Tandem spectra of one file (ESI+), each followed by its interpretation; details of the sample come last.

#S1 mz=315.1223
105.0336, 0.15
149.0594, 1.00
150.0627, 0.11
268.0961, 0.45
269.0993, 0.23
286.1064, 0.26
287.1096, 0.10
Tentatively Diethylene glycol dibenzoate, O=C(OCCOCCOC(=O)c1ccccc1)c1ccccc1 (C18H18O5, [M+H]+). Much of the strong signal is not assigned to this ion. Eluted at 300 s.

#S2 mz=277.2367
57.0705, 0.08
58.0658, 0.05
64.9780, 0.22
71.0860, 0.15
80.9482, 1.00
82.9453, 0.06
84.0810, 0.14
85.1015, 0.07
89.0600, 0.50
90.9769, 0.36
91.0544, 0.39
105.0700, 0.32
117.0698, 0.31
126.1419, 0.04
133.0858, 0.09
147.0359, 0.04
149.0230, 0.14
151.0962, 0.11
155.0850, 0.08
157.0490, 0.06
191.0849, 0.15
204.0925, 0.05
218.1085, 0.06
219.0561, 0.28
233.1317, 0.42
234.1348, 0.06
Fragments with one fitting formula: 133.0858 C6H13O3+, 89.0600 C4H9O2+, 85.1015 C6H13+, 84.0810 C5H10N+, 71.0860 C5H11+. Commonly read as 89.0600 (polyethylene glycol unit), though other structures fit. No formula scored well. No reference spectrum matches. Eluted at 301 s.

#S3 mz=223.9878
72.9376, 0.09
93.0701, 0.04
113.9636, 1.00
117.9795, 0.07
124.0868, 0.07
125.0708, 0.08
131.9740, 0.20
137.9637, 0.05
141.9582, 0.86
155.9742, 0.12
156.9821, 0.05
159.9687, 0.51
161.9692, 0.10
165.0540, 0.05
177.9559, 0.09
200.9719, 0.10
Likely inorganic or metal-containing ion. Eluted at 303 s.

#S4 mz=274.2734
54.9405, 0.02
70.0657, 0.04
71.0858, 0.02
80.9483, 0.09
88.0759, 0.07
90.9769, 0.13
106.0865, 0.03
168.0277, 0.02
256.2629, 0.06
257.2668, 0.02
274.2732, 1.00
The ion is C16H36NO2+. Eluted at 305 s.

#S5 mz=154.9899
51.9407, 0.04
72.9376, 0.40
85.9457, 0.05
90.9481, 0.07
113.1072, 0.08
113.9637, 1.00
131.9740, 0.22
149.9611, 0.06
Likely inorganic or metal-containing ion. Eluted at 306 s.

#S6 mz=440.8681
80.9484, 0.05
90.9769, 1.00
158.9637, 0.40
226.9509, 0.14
Likely inorganic or metal-containing ion. Eluted at 307 s.

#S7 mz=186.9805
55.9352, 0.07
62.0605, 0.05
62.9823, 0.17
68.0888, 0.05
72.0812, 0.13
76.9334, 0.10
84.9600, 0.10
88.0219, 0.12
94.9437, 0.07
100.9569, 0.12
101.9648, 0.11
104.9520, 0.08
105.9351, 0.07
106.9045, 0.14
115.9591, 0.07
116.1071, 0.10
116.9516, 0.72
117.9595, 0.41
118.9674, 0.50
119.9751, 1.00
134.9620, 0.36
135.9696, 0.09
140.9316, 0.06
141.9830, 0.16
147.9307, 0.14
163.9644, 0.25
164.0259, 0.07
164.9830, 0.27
Likely inorganic or metal-containing ion. Eluted at 307 s.

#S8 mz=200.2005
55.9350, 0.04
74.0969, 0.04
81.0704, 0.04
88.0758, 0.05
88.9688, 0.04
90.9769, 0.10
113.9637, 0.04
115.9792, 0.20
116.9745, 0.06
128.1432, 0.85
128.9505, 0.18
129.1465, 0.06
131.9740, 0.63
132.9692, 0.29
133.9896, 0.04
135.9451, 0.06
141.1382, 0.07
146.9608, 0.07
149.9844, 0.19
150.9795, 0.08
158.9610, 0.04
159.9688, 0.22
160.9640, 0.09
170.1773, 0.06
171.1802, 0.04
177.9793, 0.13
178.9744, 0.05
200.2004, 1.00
The ion is C12H26NO+. This scan alone may not settle the call. Much of the strong signal is not assigned to this ion. Eluted at 307 s.

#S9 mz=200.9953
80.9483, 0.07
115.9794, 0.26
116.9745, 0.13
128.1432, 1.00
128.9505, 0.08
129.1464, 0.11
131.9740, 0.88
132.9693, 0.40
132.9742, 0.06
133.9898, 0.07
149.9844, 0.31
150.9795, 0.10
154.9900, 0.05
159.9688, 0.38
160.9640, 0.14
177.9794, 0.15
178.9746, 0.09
Likely inorganic or metal-containing ion. Eluted at 308 s.

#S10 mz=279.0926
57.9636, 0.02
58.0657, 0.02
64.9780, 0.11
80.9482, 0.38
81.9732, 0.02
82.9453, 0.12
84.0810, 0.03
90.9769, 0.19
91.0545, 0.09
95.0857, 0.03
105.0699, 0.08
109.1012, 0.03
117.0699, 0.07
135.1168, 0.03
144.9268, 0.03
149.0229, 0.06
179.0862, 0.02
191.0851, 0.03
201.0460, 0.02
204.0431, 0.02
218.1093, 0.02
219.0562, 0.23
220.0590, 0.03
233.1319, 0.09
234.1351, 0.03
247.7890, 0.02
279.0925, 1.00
The ion is C18H16OP+. Eluted at 309 s.

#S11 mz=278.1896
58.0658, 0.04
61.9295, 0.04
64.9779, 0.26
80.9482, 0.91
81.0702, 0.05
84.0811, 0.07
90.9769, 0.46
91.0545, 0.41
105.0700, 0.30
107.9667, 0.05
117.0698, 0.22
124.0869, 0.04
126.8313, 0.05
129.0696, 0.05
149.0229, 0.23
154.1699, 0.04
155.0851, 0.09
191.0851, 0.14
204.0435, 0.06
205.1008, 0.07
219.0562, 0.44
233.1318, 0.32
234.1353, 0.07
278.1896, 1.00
The ion is C20H24N+. Eluted at 310 s.

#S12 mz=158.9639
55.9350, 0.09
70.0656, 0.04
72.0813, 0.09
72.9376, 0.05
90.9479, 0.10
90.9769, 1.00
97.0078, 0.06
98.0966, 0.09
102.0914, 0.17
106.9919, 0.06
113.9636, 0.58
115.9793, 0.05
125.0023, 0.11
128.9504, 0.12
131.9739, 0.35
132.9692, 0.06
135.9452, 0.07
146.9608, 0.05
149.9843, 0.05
Likely inorganic or metal-containing ion. Eluted at 311 s.

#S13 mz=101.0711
56.9654, 0.14
59.0610, 1.00 [C2H7N2+]
60.0450, 0.48 [C2H6NO+]
61.0402, 0.06
74.0969, 0.12
79.0183, 0.06
101.0710, 0.05 [C4H9N2O+ precursor]
Best ion formula, uncertain: C4H9N2O+. Eluted at 311 s.

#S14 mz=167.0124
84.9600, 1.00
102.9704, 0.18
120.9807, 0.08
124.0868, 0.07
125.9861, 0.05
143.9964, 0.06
Likely inorganic or metal-containing ion. Eluted at 312 s.

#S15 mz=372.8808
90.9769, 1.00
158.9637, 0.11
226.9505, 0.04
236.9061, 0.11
Likely inorganic or metal-containing ion. Eluted at 313 s.

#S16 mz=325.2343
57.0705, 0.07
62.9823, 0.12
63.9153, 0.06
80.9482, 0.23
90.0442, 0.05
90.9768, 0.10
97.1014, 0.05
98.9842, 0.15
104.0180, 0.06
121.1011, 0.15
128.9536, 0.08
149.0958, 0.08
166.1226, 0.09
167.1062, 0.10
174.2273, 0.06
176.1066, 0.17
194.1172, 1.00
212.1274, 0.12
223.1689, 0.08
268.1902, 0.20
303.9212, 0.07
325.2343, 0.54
The ion is C17H34NaO4+. This ion alone may not settle the call. Much of the strong signal is not assigned to this ion. Eluted at 313 s.

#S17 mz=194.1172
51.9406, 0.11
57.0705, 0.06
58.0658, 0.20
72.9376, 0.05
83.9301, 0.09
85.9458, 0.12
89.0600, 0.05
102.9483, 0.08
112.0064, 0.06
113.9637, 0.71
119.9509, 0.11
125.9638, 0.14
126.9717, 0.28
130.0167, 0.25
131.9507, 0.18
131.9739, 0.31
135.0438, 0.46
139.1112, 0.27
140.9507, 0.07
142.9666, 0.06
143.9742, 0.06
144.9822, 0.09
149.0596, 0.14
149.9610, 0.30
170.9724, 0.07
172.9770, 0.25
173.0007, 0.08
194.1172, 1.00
The ion is C11H16NO2+. This scan alone may not settle the call. Much of the strong signal is not assigned to this ion. Eluted at 314 s.

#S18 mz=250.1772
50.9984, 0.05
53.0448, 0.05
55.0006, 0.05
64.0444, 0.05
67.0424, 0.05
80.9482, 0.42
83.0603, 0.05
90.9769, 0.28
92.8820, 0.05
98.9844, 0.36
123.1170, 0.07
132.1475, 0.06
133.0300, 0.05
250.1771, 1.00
The ion is C13H25NNaO2+. This ion alone may not settle the call. Eluted at 314 s.

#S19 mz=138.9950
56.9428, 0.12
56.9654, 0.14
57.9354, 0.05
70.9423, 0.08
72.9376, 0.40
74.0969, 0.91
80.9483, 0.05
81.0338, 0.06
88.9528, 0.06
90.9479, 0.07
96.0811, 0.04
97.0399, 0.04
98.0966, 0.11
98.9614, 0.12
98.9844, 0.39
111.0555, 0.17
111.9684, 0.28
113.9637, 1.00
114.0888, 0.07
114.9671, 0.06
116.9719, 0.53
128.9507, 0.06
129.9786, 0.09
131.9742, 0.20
Likely inorganic or metal-containing ion. Eluted at 315 s.

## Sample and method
MS platform: Q Exactive
Run type: pooled QC
Study: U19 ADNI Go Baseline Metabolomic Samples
Tags: plasma
Repository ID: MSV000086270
